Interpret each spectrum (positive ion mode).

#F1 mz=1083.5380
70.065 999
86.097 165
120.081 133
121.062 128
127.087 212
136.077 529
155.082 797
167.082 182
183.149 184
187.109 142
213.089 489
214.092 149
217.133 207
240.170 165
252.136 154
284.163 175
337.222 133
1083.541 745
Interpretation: Low-mass fragments fit 155.082 C7H11N2O2+, 127.087 C6H11N2O+, 120.081 C8H10N+, 86.097 C5H12N+, 70.065 C4H8N+. Often a marker: 86.097 (leucine or isoleucine immonium), 70.065 (proline immonium); isomers are possible. tR 11.8 min.

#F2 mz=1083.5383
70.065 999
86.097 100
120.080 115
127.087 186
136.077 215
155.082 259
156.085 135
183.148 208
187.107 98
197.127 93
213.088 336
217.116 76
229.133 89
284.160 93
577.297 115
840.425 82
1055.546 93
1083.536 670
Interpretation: Low-mass fragments fit 155.082 C7H11N2O2+, 127.087 C6H11N2O+, 86.097 C5H12N+, 70.065 C4H8N+. Often a marker: 70.065 (proline immonium); isomers are possible. tR 11.8 min.

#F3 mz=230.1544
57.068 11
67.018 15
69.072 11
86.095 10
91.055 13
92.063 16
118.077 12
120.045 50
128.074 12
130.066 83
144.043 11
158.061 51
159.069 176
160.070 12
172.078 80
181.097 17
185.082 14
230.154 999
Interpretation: Likely formula C15H19NO ([M+H]+, ion C15H20NO+). A better scan would help confirm this. tR 11.9 min.
Ranked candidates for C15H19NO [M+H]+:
  2-hexyl-1H-quinolin-4-one, CCCCCCc1cc(=O)c2ccccc2[nH]1 (in silico), p=0.10
  2-(2,3-dimethylbutyl)quinoline-4-one, CC(C)C(C)Cc1cc(=O)c2ccccc2[nH]1, p=0.04
  not listed, p=0.86

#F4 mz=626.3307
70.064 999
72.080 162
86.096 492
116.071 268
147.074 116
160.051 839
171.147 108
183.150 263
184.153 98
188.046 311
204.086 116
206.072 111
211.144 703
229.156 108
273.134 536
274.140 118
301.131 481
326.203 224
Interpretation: Likely formula C31H43N7O7 ([M+H]+, ion C31H44N7O7+). A better scan would help confirm this. tR 11.8 min.

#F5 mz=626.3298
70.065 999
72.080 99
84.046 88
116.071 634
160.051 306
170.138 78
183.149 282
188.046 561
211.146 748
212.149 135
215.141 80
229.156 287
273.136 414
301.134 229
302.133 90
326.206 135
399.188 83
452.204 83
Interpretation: Low-mass fragments fit 116.071 C5H10NO2+, 70.065 C4H8N+. Often a marker: 70.065 (proline immonium); isomers are possible. tR 11.8 min.

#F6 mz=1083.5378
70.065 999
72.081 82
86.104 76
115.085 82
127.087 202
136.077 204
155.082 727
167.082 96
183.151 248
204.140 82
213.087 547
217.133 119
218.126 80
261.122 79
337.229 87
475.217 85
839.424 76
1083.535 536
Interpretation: Low-mass fragments fit 167.082 C8H11N2O2+, 155.082 C7H11N2O2+, 136.077 C8H10NO+, 127.087 C6H11N2O+, 70.065 C4H8N+. Often a marker: 136.077 (tyrosine immonium), 70.065 (proline immonium); isomers are possible. tR 11.8 min.

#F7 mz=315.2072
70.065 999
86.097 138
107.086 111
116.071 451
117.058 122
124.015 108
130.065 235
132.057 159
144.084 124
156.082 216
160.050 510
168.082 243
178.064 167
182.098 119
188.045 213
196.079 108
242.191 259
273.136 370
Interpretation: Best ion formula, uncertain: C19H27N2O2+. tR 11.8 min.

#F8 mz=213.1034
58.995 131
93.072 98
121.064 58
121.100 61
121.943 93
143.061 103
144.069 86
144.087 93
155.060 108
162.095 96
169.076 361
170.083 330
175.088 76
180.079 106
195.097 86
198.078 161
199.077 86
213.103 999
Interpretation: Composition C13H13N2O+; not identified further. A better scan would help confirm this. tR 11.9 min.

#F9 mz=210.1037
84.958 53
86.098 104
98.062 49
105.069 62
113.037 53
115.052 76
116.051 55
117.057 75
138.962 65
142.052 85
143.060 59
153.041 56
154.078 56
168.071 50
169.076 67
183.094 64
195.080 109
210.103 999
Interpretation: Mass differences fit HCN to 183.094. Best ion formula, uncertain: C13H12N3+. A better scan would help confirm this. tR 11.8 min.

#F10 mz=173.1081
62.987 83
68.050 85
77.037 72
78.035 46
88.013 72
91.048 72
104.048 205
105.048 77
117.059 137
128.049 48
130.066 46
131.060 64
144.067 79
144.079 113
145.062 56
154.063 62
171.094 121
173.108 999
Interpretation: Mass differences fit C3H6 to 131.060. Composition C11H13N2+; not identified further. A better scan would help confirm this. tR 11.9 min.

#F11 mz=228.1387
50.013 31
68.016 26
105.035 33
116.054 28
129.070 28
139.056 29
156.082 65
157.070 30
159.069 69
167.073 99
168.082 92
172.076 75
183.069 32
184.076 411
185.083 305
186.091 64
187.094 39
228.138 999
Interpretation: Mass differences fit C4H8 to 172.076. Low-mass fragments fit 168.082 C12H10N+, 129.070 C10H9+. Formula candidates: C15H18NO+ 0.90. Top candidate: [M+H]+ of C15H17NO. tR 11.9 min.

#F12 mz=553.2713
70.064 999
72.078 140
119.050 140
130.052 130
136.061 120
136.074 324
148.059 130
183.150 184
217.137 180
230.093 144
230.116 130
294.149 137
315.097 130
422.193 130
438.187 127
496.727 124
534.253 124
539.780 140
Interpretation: Unassigned. tR 11.8 min.

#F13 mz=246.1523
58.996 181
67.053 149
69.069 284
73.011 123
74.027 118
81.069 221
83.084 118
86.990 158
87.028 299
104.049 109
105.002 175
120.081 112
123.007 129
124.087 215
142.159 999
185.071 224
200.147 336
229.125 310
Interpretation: Mass differences fit NH3 to 229.125, CH2O2 to 200.147. Likely formula C12H23NO2S ([M+H]+, ion C12H24NO2S+). Likely class: Carboxylic acids and derivatives. tR 11.9 min.

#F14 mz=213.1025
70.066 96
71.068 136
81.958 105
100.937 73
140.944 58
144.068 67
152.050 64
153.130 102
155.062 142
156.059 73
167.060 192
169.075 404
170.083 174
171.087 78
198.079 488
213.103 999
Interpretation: Mass differences fit C2H6O to 167.060. Composition C13H13N2O+; not identified further. A better scan would help confirm this. tR 11.9 min.

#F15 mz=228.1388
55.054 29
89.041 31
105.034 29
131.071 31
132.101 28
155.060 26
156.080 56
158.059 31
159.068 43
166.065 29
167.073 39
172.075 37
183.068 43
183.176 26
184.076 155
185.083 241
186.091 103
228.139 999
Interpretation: Mass differences fit C3H6 to 186.091. Formula candidates: C15H18NO+ 0.93. Top candidate: [M+H]+ of C15H17NO. Under C15H18NO+: peaks explained: 186.091 C12H12NO+, 184.076 C12H10NO+, 105.034 C7H5O+. tR 11.9 min.

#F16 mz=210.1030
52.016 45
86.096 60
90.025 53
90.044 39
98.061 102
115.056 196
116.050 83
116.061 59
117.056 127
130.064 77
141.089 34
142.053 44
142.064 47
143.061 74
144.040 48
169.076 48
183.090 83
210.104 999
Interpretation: Composition C13H12N3+; not identified further. A better scan would help confirm this. tR 11.8 min.

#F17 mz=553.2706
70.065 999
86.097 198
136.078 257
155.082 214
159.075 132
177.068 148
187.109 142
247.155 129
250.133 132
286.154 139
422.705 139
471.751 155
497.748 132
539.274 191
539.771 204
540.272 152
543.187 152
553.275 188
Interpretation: Low-mass fragments fit 155.082 C7H11N2O2+, 86.097 C5H12N+, 70.065 C4H8N+. Often a marker: 86.097 (leucine or isoleucine immonium), 70.065 (proline immonium); isomers are possible. tR 11.8 min.

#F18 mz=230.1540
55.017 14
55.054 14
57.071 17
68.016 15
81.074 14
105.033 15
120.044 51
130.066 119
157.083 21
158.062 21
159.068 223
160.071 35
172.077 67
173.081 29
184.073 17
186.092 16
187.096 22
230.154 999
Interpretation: Likely formula C15H19NO ([M+H]+, ion C15H20NO+). A better scan would help confirm this. tR 11.9 min.
Ranked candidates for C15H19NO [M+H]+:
  2-hexyl-1H-quinolin-4-one, CCCCCCc1cc(=O)c2ccccc2[nH]1 (in silico), p=0.10
  2-(2,3-dimethylbutyl)quinoline-4-one, CC(C)C(C)Cc1cc(=O)c2ccccc2[nH]1, p=0.04
  not listed, p=0.86

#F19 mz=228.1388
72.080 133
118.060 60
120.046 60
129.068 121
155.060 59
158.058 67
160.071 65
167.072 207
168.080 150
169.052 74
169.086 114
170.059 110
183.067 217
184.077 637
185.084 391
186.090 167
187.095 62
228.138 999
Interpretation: No annotation. tR 11.8 min.

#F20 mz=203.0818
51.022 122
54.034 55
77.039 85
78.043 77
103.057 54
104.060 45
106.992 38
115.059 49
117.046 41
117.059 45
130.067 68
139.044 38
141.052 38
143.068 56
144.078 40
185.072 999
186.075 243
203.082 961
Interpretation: Mass differences fit H2O to 185.072. Likely Vasicinone, O=c1c2ccccc2nc2n1CCC2O (C11H10N2O2, [M+H]+). Likely class: Diazanaphthalenes. A better scan would help confirm this. tR 12.0 min.
Ranked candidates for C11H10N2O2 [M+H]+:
  Vasicinone, O=c1c2ccccc2nc2n1CCC2O, p=0.82
  not listed, p=0.18

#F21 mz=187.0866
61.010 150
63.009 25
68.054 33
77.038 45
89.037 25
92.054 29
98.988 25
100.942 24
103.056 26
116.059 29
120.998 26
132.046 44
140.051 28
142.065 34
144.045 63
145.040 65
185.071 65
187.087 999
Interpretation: Mass differences fit C3H6 to 145.040, CH3NO to 142.065. Best ion formula, uncertain: C11H11N2O+. tR 11.9 min.

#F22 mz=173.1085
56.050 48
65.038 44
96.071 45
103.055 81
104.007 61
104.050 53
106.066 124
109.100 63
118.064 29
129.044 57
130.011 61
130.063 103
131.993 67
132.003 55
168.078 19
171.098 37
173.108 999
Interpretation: Low-mass fragments fit 129.044 C8H5N2+, 106.066 C7H8N+, 65.038 C5H5+. tR 11.8 min.

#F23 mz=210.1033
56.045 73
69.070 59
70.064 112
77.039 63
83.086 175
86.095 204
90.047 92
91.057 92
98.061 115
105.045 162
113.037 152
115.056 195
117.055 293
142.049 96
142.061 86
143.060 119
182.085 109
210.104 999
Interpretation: Best ion formula, uncertain: C13H12N3+. A better scan would help confirm this. tR 11.8 min.

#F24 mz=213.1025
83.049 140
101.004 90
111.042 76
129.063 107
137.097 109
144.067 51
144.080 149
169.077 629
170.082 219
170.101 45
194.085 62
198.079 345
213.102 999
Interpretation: Fragments: 169.077 C11H9N2+, 83.049 C5H7O+. Likely Harmine, COc1ccc2c(c1)[nH]c1c(C)nccc12 (C13H12N2O, [M+H]+). Likely class: Harmala alkaloids. tR 11.9 min.
Ranked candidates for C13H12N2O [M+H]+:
  Harmine, COc1ccc2c(c1)[nH]c1c(C)nccc12, p=0.83
  not listed, p=0.17

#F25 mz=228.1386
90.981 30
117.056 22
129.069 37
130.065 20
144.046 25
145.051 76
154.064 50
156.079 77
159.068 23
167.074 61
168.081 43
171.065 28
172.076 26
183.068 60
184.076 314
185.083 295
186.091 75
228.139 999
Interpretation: Mass differences fit C3H6 to 186.091. Low-mass fragments fit 130.065 C9H8N+. tR 11.9 min.

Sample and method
Source: Pseudomonas aeruginosa
Acquired on: timsTOF Pro
Time: grown to OD600 about 2
Extract: methanol
Material: bacterial cell pellet
Medium: LB medium
Method: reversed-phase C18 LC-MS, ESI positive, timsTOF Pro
Strain: isolate ESP027
Data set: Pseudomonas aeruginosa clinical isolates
